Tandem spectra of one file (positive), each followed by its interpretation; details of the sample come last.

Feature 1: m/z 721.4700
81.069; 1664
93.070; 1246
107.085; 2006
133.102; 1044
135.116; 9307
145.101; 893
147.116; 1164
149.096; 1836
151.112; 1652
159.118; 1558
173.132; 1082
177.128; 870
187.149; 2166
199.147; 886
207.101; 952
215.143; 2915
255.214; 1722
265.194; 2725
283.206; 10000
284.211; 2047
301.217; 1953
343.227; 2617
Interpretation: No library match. Formula: undetermined. Low-mass fragments fit 173.132 C13H17+, 145.101 C11H13+, 133.102 C10H13+, 107.085 C8H11+, 93.070 C7H9+, 81.069 C6H9+. Retention time: 10.3 min.

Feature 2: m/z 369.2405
81.070; 173 (C6H9+)
83.008; 143
93.069; 163 (C7H9+)
95.086; 399 (C7H11+)
107.085; 469 (C8H11+)
109.103; 190
122.106; 163
135.083; 219
135.114; 173
173.132; 176 (C13H17+)
173.143; 296
233.802; 153
259.249; 146
269.804; 176
305.228; 150 (C23H29+ (loss of CH2O2 + H2O))
309.193; 183
309.219; 1472 (C22H29O+ (loss of C2H4O2))
310.218; 226
310.234; 150
311.241; 446
328.257; 279
369.239; 10000 (C24H33O3+ precursor)
Interpretation: Ion formula probably C24H33O3+. Retention time: 10.3 min.

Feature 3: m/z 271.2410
81.070; 3950 (C6H9+)
91.055; 2922 (C7H7+)
93.069; 5259 (C7H9+)
95.086; 5200 (C7H11+)
105.070; 4734 (C8H9+)
107.086; 4976 (C8H11+)
109.103; 10000
119.085; 4678 (C9H11+)
121.101; 2585 (C9H13+)
131.086; 4285 (C10H11+)
133.102; 2698
135.117; 3762 (C10H15+)
145.101; 3921 (C11H13+)
147.116; 2167 (C11H15+)
159.117; 6665 (C12H15+)
161.132; 4268 (C12H17+)
173.132; 8442 (C13H17+ (loss of C7H14))
175.147; 2502 (C13H19+ (loss of C7H12))
180.083; 2288
201.163; 2278 (C15H21+ (loss of C5H10))
215.178; 3220 (C16H23+ (loss of C4H8))
271.242; 5005 (C20H31+ precursor)
Interpretation: The ion is C20H31+. Retention time: 10.5 min.

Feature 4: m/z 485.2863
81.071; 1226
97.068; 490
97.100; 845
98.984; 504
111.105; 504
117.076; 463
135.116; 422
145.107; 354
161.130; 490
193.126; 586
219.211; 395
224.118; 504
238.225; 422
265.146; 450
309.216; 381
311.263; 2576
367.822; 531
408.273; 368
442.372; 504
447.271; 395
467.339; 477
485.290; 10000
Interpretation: The ion is C27H42NaO6+. This ion alone may not settle the call. Retention time: 10.5 min.

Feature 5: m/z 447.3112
55.018; 1171 (C3H3O+)
81.070; 1115 (C6H9+)
85.029; 10000 (C4H5O2+)
95.087; 677 (C7H11+)
98.987; 564
103.039; 1072 (C4H7O3+)
109.101; 592 (C8H13+)
134.102; 522
135.115; 621
136.126; 479
137.006; 677
141.054; 5854 (C7H9O3+)
142.063; 606
147.117; 663 (C11H15+)
149.130; 508
151.144; 508
155.007; 494
159.119; 592
223.034; 606
289.244; 564
309.225; 592
447.313; 2356 (C27H43O5+ precursor)
Interpretation: Ion formula probably C27H43O5+. A better scan would help confirm this. Retention time: 10.7 min.

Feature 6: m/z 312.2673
81.070; 7915 (C6H9+)
91.055; 2524 (C7H7+)
93.070; 5776 (C7H9+)
95.085; 7051 (C7H11+)
105.070; 10000 (C8H9+)
107.086; 5889 (C8H11+)
109.102; 6421 (C8H13+)
119.085; 5669 (C9H11+)
121.102; 3799 (C9H13+)
131.085; 2472 (C10H11+)
133.101; 3450 (C10H13+)
135.045; 7271
135.116; 2222 (C10H15+)
145.102; 3411 (C11H13+)
147.117; 6860 (C11H15+)
149.132; 2881 (C11H17+)
159.116; 3882 (C12H15+)
161.096; 7637
161.131; 3867
189.163; 2996 (C14H21+)
215.177; 3745
312.267; 2805 (C22H34N+ precursor)
Interpretation: Ion formula probably C22H34N+. Retention time: 10.8 min.

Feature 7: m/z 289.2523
81.071; 5195 (C6H9+)
93.069; 5537 (C7H9+)
95.085; 6440 (C7H11+)
105.069; 3728 (C8H9+)
107.086; 8589 (C8H11+)
109.063; 4915
109.101; 6553 (C8H13+)
121.102; 3503 (C9H13+)
123.116; 2993 (C9H15+)
127.115; 2769
131.085; 3333 (C10H11+)
133.101; 2937 (C10H13+)
135.118; 4746 (C10H15+)
144.096; 3672
147.113; 3108
147.126; 4351
149.132; 6499 (C11H17+)
159.114; 6104
161.133; 3052 (C12H17+)
180.080; 10000
213.167; 2937
271.253; 4124
Interpretation: The ion is C20H33O+. Retention time: 10.9 min.
Candidates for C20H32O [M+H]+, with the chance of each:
  0.25 Ethylestrenol, CCC1(O)CCC2C3CCC4=CCCCC4C3CCC21C
  0.08 Bolenol, CCC1(O)CCC2C3CC=C4CCCCC4C3CCC21C
  0.67 something else

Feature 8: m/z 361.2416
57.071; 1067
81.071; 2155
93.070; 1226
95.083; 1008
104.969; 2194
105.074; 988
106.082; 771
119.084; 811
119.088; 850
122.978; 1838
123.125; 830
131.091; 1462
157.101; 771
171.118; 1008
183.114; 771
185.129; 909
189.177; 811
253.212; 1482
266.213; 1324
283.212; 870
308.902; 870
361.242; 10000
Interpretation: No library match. Formula: undetermined. Low-mass fragments fit 171.118 C13H15+, 157.101 C12H13+, 93.070 C7H9+, 81.071 C6H9+. Retention time: 11.0 min.

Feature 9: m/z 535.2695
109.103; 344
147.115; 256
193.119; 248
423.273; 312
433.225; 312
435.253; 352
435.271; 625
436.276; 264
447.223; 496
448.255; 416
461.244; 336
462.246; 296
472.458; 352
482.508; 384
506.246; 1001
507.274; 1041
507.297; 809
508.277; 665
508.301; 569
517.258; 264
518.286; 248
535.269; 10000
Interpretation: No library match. Formula: undetermined. Precursor loses H2O to 517.258, CO to 507.274. Retention time: 11.2 min.

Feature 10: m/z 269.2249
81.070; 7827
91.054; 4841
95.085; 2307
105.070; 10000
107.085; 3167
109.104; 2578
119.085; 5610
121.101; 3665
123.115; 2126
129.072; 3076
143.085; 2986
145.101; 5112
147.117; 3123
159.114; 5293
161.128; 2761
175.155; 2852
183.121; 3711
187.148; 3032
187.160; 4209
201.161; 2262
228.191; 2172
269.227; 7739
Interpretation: The ion is C20H29+. Retention time: 11.2 min.

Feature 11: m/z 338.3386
55.053; 2183 (C4H7+)
57.070; 3809 (C4H9+)
69.070; 2620 (C5H9+)
81.070; 2301 (C6H9+)
83.085; 4048 (C6H11+)
95.085; 4246 (C7H11+)
97.064; 2421 (C6H9O+)
97.102; 10000 (C7H13+)
100.074; 3413
109.100; 2778 (C8H13+)
111.118; 2898 (C8H15+)
114.090; 2341 (C6H12NO+)
121.102; 2898 (C9H13+)
125.095; 1746 (C8H13O+)
127.151; 2778
128.111; 1746
150.140; 2024
156.137; 2063 (C9H18NO+)
198.198; 2581
243.223; 3015
303.314; 2778
321.317; 4048 (C22H41O+ (loss of NH3))
Interpretation: Tentatively the lipid FA 22:1 amide (C22H43NO, [M+H]+). Retention time: 11.3 min.

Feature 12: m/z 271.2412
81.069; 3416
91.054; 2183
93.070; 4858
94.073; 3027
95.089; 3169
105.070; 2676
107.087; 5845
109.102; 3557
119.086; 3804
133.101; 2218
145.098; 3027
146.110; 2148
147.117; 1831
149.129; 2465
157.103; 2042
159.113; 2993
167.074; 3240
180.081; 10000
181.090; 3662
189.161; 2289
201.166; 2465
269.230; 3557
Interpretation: The ion is C20H31+. A better scan would help confirm this. Some main peaks are unassigned, so the spectrum may be mixed. Retention time: 11.4 min.

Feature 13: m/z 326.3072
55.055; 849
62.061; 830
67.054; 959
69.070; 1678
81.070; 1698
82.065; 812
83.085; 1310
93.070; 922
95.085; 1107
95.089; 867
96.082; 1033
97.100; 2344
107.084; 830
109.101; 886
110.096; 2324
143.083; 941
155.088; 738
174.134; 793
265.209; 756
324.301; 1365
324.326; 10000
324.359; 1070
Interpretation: Ion formula probably C20H40NO2+. A better scan would help confirm this. Retention time: 11.5 min.

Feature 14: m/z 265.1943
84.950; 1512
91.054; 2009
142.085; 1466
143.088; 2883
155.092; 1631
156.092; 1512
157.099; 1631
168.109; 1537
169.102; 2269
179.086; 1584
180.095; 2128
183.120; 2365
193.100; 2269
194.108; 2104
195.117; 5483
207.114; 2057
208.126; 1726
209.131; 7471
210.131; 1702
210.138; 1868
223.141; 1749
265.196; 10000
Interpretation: The ion is C20H25+. Retention time: 11.6 min.

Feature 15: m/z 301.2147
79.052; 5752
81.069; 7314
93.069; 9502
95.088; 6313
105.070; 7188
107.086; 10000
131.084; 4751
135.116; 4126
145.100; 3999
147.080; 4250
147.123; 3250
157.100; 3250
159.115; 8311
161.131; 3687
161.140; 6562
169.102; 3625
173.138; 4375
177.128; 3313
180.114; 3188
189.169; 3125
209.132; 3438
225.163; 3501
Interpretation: The ion is C20H29O2+. Retention time: 11.7 min.

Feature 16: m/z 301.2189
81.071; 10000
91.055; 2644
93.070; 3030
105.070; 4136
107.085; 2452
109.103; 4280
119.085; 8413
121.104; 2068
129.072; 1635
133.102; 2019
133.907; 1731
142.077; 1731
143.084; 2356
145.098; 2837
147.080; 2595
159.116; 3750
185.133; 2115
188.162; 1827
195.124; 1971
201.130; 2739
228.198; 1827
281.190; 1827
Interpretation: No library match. Formula: undetermined. Low-mass fragments fit 93.070 C7H9+, 91.055 C7H7+, 81.071 C6H9+. Commonly read as 91.055 (benzyl or tropylium), though other structures fit. Retention time: 12.0 min.

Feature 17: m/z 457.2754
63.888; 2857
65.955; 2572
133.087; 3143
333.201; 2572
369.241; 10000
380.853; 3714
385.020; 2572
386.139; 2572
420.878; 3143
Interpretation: Ion formula probably C22H42NaO8+. A better scan would help confirm this. Retention time: 13.8 min.

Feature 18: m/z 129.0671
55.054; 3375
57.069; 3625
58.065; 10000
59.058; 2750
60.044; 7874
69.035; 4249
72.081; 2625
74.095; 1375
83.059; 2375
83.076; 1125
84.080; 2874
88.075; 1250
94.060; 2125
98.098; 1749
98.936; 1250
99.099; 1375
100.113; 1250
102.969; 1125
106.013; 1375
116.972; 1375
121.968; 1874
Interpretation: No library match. Formula: undetermined. Low-mass fragments fit 60.044 C2H6NO+, 58.065 C3H8N+, 55.054 C4H7+. Retention time: 13.9 min.

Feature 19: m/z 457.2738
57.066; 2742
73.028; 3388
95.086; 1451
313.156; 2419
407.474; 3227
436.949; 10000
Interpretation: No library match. Formula: undetermined. Low-mass fragments fit 95.086 C7H11+, 73.028 C3H5O2+. Retention time: 14.4 min.

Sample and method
Sample origin: Dictyotales
Mass spectrometer: UHPLC-ESI-MS qTof
Preparation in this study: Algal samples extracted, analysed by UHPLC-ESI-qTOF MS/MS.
Study: Dictyotales metabolomes and phylogeny project
